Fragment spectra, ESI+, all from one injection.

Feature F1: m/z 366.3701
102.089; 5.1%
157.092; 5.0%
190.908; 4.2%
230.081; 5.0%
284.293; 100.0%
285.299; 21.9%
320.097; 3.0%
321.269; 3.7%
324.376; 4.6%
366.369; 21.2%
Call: Ion formula C24H48NO+; adduct and structure open. This scan alone may not settle the call. (p = 0.95). Observed at 529 s.
Ranked candidates for C24H47NO [M+H]+: N-cyclohexyloctadecanamide, CCCCCCCCCCCCCCCCCC(=O)NC1CCCCC1: 0.21; N-(3-ethylcyclobutyl)octadecanamide, CCCCCCCCCCCCCCCCCC(=O)NC1CC(CC)C1: 0.03; something else: 0.76
Peak formulas, by exact mass: m/z 284.293 C18H38NO+; m/z 366.369 C24H48NO+ (precursor)

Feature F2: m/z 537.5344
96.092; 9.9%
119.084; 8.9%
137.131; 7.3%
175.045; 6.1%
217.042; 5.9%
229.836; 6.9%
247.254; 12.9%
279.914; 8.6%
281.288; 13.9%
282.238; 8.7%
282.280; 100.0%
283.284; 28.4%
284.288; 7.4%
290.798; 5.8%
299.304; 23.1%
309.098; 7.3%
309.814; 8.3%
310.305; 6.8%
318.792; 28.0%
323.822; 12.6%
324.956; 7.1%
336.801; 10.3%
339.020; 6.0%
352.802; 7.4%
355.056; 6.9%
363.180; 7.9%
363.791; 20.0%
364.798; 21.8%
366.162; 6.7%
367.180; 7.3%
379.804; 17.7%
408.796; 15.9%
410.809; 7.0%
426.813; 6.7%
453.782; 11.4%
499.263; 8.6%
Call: Ion formula probably C34H69N2O2+. Some main peaks are unassigned, so the spectrum may be mixed. Observed at 540 s.

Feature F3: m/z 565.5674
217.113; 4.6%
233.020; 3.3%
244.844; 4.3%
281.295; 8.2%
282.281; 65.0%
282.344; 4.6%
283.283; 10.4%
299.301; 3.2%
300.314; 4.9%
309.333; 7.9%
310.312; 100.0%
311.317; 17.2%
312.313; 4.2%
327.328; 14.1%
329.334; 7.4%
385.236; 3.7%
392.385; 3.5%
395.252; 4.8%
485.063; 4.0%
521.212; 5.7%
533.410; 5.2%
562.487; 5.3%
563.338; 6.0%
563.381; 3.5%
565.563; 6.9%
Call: Ranked ion formulas (unconfirmed): C36H73N2O2+ (score 0.26, explains 52%). Observed at 524 s.

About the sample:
Species named by the depositors: Trachymyrmex septentrionalis
Mass spectrometer: maXis
Method: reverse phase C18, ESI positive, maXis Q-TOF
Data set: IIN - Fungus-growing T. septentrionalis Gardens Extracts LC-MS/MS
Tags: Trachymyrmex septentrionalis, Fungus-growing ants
